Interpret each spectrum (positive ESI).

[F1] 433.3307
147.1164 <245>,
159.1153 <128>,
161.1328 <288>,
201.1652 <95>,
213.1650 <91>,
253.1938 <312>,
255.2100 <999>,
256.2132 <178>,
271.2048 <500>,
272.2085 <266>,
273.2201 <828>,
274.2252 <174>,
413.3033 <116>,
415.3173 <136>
Ion C27H45O4+, likely [M+H]+ of C27H44O4; structure open. tR 10.1 min.
Peak assignments: m/z 147.1164 C11H15+ | m/z 159.1153 C12H15+ | m/z 161.1328 C12H17+ | m/z 255.2100 C19H27+ | m/z 271.2048 C19H27O+ | m/z 273.2201 C19H29O+ | m/z 415.3173 C27H43O3+ (loss of H2O)

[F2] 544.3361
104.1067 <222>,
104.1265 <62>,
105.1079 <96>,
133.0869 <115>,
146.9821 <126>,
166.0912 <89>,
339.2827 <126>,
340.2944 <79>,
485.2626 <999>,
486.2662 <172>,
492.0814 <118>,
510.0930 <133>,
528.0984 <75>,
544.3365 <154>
Likely the lipid LPC 18:1 (C26H52NO7P, [M+Na]+). This ion alone may not settle the call. tR 9.4 min.
Peak assignments: m/z 104.1067 C5H14NO+ | m/z 485.2626 C23H43NaO7P+ (loss of C3H9N) | m/z 544.3365 C26H52NNaO7P+ (precursor)

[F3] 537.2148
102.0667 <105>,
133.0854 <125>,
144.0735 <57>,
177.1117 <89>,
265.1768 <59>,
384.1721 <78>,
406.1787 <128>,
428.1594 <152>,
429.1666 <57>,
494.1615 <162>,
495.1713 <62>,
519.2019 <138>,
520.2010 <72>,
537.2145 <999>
Ion C31H31FN2NaO4+, likely [M+Na]+ of C31H31FN2O4; structure open. This ion alone may not settle the call. tR 9.1 min.
Peak assignments: m/z 495.1713 C28H25FN2NaO4+ (loss of C3H6) | m/z 519.2019 C31H29FN2NaO3+ (loss of H2O) | m/z 537.2145 C31H31FN2NaO4+ (precursor)

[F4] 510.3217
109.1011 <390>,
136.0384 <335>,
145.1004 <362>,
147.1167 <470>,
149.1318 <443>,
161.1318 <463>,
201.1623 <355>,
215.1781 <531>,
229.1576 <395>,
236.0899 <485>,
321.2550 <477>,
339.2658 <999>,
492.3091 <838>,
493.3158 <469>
Tentative composition C31H44NO5+. tR 8.7 min.
Peak assignments: m/z 109.1011 C8H13+ | m/z 136.0384 C7H6NO2+ | m/z 145.1004 C11H13+ | m/z 147.1167 C11H15+ | m/z 149.1318 C11H17+ | m/z 161.1318 C12H17+ | m/z 201.1623 C15H21+ | m/z 215.1781 C16H23+ | m/z 229.1576 C16H21O+ | m/z 236.0899 C12H14NO4+ | m/z 321.2550 C24H33+ | m/z 339.2658 C24H35O+ | m/z 492.3091 C31H42NO4+ (loss of H2O)

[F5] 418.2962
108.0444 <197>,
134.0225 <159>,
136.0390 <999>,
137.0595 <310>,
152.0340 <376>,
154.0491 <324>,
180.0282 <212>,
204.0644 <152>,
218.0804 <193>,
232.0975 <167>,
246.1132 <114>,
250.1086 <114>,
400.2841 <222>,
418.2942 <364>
Tentatively the lipid FA 18:1 amide of 5-aminosalicylic acid (C25H39NO4, [M+H]+). This scan alone may not settle the call. tR 10.3 min.
Peak assignments: m/z 108.0444 C6H6NO+ | m/z 134.0225 C7H4NO2+ | m/z 136.0390 C7H6NO2+ | m/z 137.0595 C8H9O2+ | m/z 152.0340 C7H6NO3+ | m/z 154.0491 C7H8NO3+ | m/z 180.0282 C8H6NO4+ | m/z 204.0644 C11H10NO3+ | m/z 218.0804 C12H12NO3+ | m/z 232.0975 C13H14NO3+ | m/z 246.1132 C14H16NO3+ | m/z 250.1086 C13H16NO4+ | m/z 400.2841 C25H38NO3+ (loss of H2O) | m/z 418.2942 C25H40NO4+ (precursor)

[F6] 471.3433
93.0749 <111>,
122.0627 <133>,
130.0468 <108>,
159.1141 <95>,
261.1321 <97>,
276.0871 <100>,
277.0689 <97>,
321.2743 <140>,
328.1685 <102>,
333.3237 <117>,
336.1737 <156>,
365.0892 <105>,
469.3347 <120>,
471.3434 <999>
Tentative composition C30H47O4+. This scan alone may not settle the call. tR 10.8 min.

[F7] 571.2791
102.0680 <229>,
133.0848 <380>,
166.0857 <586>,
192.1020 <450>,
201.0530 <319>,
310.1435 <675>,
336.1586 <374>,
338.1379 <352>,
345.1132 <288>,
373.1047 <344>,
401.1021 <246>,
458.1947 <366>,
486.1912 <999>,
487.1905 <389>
Ion formula C34H39N2O6+; adduct and structure open. This scan alone may not settle the call. tR 9.5 min.
Peak assignments: m/z 166.0857 C9H12NO2+ | m/z 192.1020 C11H14NO2+ | m/z 201.0530 C12H9O3+ | m/z 310.1435 C19H20NO3+ | m/z 336.1586 C21H22NO3+ | m/z 338.1379 C20H20NO4+ | m/z 345.1132 C22H17O4+ | m/z 373.1047 C23H17O5+ | m/z 401.1021 C24H17O6+ | m/z 458.1947 C28H28NO5+

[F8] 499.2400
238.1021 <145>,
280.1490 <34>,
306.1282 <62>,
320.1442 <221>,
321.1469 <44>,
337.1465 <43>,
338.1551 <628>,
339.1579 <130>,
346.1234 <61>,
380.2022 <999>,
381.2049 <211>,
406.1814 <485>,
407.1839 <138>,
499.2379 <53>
[M+H]+ of C31H31FN2O3; best candidate, uncertain: CC(C)c1c(C(=O)Nc2ccccc2)c(-c2ccccc2)c(-c2ccc(F)cc2)n1CCCCC(=O)O. Likely class: Pyrroles. This scan alone may not settle the call. tR 9.4 min.
Peak assignments: m/z 238.1021 C16H13FN+ | m/z 346.1234 C22H17FNO2+ | m/z 499.2379 C31H32FN2O3+ (precursor)
Structure candidates for C31H31FN2O3 [M+H]+, most likely first: CC(C)c1c(C(=O)Nc2ccccc2)c(-c2ccccc2)c(-c2ccc(F)cc2)n1CCCCC(=O)O: 0.69 | not listed: 0.31

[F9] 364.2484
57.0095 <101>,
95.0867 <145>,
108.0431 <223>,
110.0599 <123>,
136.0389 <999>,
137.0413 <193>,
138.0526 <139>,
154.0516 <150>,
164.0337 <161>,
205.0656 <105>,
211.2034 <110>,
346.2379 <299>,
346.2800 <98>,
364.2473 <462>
Tentative composition C21H34NO4+. tR 11.1 min.
Peak assignments: m/z 95.0867 C7H11+ | m/z 108.0431 C6H6NO+ | m/z 110.0599 C6H8NO+ | m/z 136.0389 C7H6NO2+ | m/z 138.0526 C7H8NO2+ | m/z 164.0337 C8H6NO3+ | m/z 211.2034 C14H27O+ | m/z 346.2379 C21H32NO3+ (loss of H2O) | m/z 364.2473 C21H34NO4+ (precursor)
Structure candidates for C21H33NO4 [M+H]+, most likely first: 2-hydroxy-5-(tetradecanoylamino)benzoic acid, CCCCCCCCCCCCCC(=O)Nc1ccc(O)c(C(=O)O)c1: 0.10 | not listed: 0.90

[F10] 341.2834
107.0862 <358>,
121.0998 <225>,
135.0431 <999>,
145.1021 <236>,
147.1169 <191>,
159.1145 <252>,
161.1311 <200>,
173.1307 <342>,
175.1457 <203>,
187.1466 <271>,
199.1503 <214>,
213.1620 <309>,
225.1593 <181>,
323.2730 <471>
Ion formula C24H37O+; adduct and structure open. tR 10.0 min.
Peak assignments: m/z 107.0862 C8H11+ | m/z 121.0998 C9H13+ | m/z 145.1021 C11H13+ | m/z 147.1169 C11H15+ | m/z 159.1145 C12H15+ | m/z 161.1311 C12H17+ | m/z 173.1307 C13H17+ | m/z 175.1457 C13H19+ | m/z 187.1466 C14H19+ | m/z 213.1620 C16H21+ | m/z 323.2730 C24H35+ (loss of H2O)

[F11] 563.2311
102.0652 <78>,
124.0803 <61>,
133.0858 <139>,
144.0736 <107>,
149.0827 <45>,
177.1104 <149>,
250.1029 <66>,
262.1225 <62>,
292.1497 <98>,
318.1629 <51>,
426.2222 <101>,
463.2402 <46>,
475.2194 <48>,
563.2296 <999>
[M+Na]+ of C33H33FN2O4; best candidate, uncertain: atorvastatin lactone, CC(C)c1c(C(=O)Nc2ccccc2)c(-c2ccccc2)c(-c2ccc(F)cc2)n1CCC1CC(O)CC(=O)O1. This ion alone may not settle the call. tR 8.8 min.

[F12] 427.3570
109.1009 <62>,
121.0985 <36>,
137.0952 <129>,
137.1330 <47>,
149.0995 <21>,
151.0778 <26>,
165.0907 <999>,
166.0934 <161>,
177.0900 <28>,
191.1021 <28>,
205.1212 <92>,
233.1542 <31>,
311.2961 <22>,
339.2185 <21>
Ion C29H47O2+, likely [M+H]+ of C29H46O2; structure open. Likely class: Prenol lipids. tR 10.5 min.
Peak assignments: m/z 109.1009 C8H13+ | m/z 137.0952 C9H13O+ | m/z 137.1330 C10H17+ | m/z 165.0907 C10H13O2+ | m/z 205.1212 C13H17O2+
Structure candidates for C29H46O2 [M+H]+, most likely first: CC(C)=CCCC(C)=CCCC(C)CCCC1(C)CCc2c(C)c(O)c(C)c(C)c2O1: 0.30 | CC(C)=CCCC(C)=CCCC(C)=CCCC(C)CCc1c(C)c(O)c(C)c(C)c1O: 0.08 | not listed: 0.62

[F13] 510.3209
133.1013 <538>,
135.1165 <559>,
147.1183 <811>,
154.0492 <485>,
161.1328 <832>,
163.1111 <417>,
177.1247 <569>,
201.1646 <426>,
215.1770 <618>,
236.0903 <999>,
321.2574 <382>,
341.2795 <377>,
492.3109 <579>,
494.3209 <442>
Tentative composition C31H44NO5+. tR 10.6 min.
Peak assignments: m/z 133.1013 C10H13+ | m/z 135.1165 C10H15+ | m/z 154.0492 C7H8NO3+ | m/z 161.1328 C12H17+ | m/z 163.1111 C11H15O+ | m/z 177.1247 C12H17O+ | m/z 201.1646 C15H21+ | m/z 215.1770 C16H23+ | m/z 236.0903 C12H14NO4+ | m/z 321.2574 C24H33+ | m/z 341.2795 C24H37O+ | m/z 492.3109 C31H42NO4+ (loss of H2O)
Structure candidates for C31H45NO6 [M+H-H2O]+, most likely first: CC(CCC(=O)Nc1ccc(O)c(C(=O)O)c1)C1CCC2C3CCC4CC(O)CCC4(C)C3CC(O)C12C (in silico): 0.20 | not listed: 0.80

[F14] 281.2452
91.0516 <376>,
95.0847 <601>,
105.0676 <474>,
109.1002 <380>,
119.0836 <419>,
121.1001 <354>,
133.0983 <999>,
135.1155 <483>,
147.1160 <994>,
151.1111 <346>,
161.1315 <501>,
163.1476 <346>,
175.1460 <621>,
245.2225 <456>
Ion formula C18H33O2+; adduct and structure open. tR 9.6 min.
Peak assignments: m/z 95.0847 C7H11+ | m/z 105.0676 C8H9+ | m/z 109.1002 C8H13+ | m/z 119.0836 C9H11+ | m/z 121.1001 C9H13+ | m/z 135.1155 C10H15+ | m/z 147.1160 C11H15+ | m/z 151.1111 C10H15O+ | m/z 163.1476 C12H19+ | m/z 245.2225 C18H29+ (loss of 2 H2O)

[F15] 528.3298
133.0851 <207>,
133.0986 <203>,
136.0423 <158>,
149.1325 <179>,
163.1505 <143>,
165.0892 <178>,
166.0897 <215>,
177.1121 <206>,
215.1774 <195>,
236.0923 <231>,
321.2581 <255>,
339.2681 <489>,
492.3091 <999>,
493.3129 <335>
Tentative composition C28H50NO6S+. This scan alone may not settle the call. tR 9.2 min.
Peak assignments: m/z 136.0423 C4H10NO2S+ | m/z 149.1325 C11H17+ | m/z 165.0892 C10H13O2+ | m/z 166.0897 C6H16NO2S+ | m/z 215.1774 C16H23+ | m/z 321.2581 C21H37S+ | m/z 339.2681 C21H39OS+ | m/z 492.3091 C28H46NO4S+ (loss of 2 H2O)

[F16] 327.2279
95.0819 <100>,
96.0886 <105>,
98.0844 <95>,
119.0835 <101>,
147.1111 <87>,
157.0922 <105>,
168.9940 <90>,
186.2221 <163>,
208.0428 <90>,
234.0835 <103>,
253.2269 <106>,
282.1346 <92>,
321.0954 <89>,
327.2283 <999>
Tentative composition C20H32NaO2+. This scan alone may not settle the call. tR 10.5 min.

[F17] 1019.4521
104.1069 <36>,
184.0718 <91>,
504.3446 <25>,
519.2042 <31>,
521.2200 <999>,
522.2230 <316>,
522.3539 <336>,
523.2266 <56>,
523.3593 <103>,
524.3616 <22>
Ion formula C62H62F2N4NaO6+; adduct and structure open. This ion alone may not settle the call. Much of the strong signal is not assigned to this ion. tR 9.4 min.

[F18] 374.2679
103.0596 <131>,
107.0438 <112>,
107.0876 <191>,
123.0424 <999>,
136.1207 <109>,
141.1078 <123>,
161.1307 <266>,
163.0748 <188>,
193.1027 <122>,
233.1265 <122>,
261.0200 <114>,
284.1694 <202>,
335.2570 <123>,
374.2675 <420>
Tentative composition C23H36NO3+. tR 9.2 min.

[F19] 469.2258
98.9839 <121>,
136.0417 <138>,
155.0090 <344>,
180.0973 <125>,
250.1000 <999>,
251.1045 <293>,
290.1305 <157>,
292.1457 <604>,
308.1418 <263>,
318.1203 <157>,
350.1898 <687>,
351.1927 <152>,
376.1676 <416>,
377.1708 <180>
Ion C30H30FN2O2+, likely [M+H]+ of C30H29FN2O2; structure open. tR 9.9 min.
Peak assignments: m/z 250.1000 C17H13FN+ | m/z 290.1305 C20H17FN+ | m/z 292.1457 C20H19FN+
Structure candidates for C30H29FN2O2 [M+H]+, most likely first: CC(C)c1c(C(=O)Nc2ccccc2)c(-c2ccccc2)c(-c2ccc(F)cc2)n1CCCC=O (in silico): 0.19 | not listed: 0.81

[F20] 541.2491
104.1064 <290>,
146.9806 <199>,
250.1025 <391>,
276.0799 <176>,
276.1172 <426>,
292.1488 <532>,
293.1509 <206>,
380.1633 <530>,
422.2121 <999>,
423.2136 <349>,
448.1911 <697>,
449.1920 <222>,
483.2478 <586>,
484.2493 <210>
[M+H]+ of C33H33FN2O4, probably atorvastatin lactone, CC(C)c1c(C(=O)Nc2ccccc2)c(-c2ccccc2)c(-c2ccc(F)cc2)n1CCC1CC(O)CC(=O)O1. tR 8.8 min.
Peak assignments: m/z 104.1064 C5H14NO+ | m/z 250.1025 C17H13FN+ | m/z 276.1172 C19H15FN+ | m/z 292.1488 C20H19FN+
Structure candidates for C33H33FN2O4 [M+H]+, most likely first: atorvastatin lactone, CC(C)c1c(C(=O)Nc2ccccc2)c(-c2ccccc2)c(-c2ccc(F)cc2)n1CCC1CC(O)CC(=O)O1: 0.73 | CC(C)c1c(C(=O)Nc2ccccc2)c(-c2ccccc2)c(-c2ccc(F)cc2)n1CCC(O)CC=CC(=O)O: 0.09 | not listed: 0.18

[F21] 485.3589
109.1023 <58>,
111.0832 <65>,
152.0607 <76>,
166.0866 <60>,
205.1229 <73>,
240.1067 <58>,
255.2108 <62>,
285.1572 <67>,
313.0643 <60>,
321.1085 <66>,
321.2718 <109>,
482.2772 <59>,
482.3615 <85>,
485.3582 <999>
Tentative composition C31H49O4+. This scan alone may not settle the call. tR 10.4 min.

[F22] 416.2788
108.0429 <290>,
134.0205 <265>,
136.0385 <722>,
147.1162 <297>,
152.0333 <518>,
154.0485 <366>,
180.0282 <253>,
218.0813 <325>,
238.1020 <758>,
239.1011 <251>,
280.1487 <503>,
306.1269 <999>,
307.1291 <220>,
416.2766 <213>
Formula: undetermined. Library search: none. tR 9.8 min.

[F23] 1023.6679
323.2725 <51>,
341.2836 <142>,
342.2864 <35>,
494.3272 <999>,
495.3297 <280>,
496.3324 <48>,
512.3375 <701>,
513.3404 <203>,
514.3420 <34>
Tentative composition C62H91N2O10+. Likely class: Steroids and steroid derivatives. tR 10.1 min.
Peak assignments: m/z 323.2725 C24H35+ | m/z 341.2836 C24H37O+

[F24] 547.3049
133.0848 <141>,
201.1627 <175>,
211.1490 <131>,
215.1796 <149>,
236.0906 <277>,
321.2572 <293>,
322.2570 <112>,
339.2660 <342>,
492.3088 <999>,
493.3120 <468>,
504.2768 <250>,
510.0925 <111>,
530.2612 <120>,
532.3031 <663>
Formula: undetermined. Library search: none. tR 8.7 min.

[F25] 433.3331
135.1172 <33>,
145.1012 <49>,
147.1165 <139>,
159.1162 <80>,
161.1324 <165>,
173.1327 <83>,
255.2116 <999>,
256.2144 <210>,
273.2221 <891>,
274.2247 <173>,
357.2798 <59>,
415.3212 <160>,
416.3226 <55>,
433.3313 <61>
[M+H]+ of C27H44O4; a weak lead is Barbourgenin, CC1C2C(CC3C4CCC5CC(O)CCC5(C)C4CCC32C)OC12CCC(CO)CO2 or something close to it. tR 9.9 min.
Peak assignments: m/z 145.1012 C11H13+ | m/z 147.1165 C11H15+ | m/z 159.1162 C12H15+ | m/z 161.1324 C12H17+ | m/z 173.1327 C13H17+ | m/z 255.2116 C19H27+ | m/z 273.2221 C19H29O+ | m/z 357.2798 C24H37O2+ (loss of C3H8O2) | m/z 415.3212 C27H43O3+ (loss of H2O) | m/z 433.3313 C27H45O4+ (precursor)

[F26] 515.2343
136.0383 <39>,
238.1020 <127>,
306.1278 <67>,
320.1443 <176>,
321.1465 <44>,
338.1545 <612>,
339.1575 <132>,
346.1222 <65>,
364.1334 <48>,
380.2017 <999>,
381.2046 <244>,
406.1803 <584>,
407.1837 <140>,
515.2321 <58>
Ion C31H32FN2O4+, likely [M+H]+ of C31H31FN2O4; structure open. tR 9.1 min.
Peak assignments: m/z 238.1020 C16H13FN+ | m/z 346.1222 C22H17FNO2+ | m/z 515.2321 C31H32FN2O4+ (precursor)
Structure candidates for C31H31FN2O4 [M+H]+, most likely first: CC(C)c1c(C(=O)Nc2ccc(O)cc2)c(-c2ccccc2)c(-c2ccc(F)cc2)n1CCCCC(=O)O (in silico): 0.16 | not listed: 0.84

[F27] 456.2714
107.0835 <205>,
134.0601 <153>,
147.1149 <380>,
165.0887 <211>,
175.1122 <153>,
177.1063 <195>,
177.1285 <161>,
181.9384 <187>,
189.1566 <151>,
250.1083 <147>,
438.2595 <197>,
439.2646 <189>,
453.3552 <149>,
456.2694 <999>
Ion C25H39NNaO5+, likely [M+Na]+ of C25H39NO5; structure open. This ion alone may not settle the call. tR 9.8 min.
Peak assignments: m/z 134.0601 C8H8NO+ | m/z 175.1122 C12H15O+ | m/z 250.1083 C13H16NO4+ | m/z 438.2595 C25H37NNaO4+ (loss of H2O) | m/z 456.2694 C25H39NNaO5+ (precursor)

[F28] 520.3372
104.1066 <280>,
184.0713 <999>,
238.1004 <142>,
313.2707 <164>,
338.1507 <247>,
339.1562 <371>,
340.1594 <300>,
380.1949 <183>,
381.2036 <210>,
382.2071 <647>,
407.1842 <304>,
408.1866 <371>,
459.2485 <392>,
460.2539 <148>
Tentative composition C26H51NO7P+. tR 9.1 min.
Peak assignments: m/z 104.1066 C5H14NO+ | m/z 184.0713 C5H15NO4P+ | m/z 313.2707 C19H37O3+ | m/z 339.1562 C14H28O7P+ | m/z 381.2036 C17H34O7P+

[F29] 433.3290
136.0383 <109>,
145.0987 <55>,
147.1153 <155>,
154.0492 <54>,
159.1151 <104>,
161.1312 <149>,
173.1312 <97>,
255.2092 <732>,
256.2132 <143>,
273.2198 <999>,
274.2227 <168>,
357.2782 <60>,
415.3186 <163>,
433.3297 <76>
[M+H]+ of C27H44O4; a weak lead is Barbourgenin, CC1C2C(CC3C4CCC5CC(O)CCC5(C)C4CCC32C)OC12CCC(CO)CO2 or something close to it. tR 9.8 min.
Peak assignments: m/z 145.0987 C11H13+ | m/z 147.1153 C11H15+ | m/z 159.1151 C12H15+ | m/z 161.1312 C12H17+ | m/z 173.1312 C13H17+ | m/z 255.2092 C19H27+ | m/z 273.2198 C19H29O+ | m/z 357.2782 C24H37O2+ (loss of C3H8O2) | m/z 415.3186 C27H43O3+ (loss of H2O) | m/z 433.3297 C27H45O4+ (precursor)

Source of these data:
Listed for the study as a whole: Homo sapiens, Rattus norvegicus
Mass spectrometer: maXis
Preparation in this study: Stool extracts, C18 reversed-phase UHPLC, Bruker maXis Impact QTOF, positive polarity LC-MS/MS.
Material: stool
Method: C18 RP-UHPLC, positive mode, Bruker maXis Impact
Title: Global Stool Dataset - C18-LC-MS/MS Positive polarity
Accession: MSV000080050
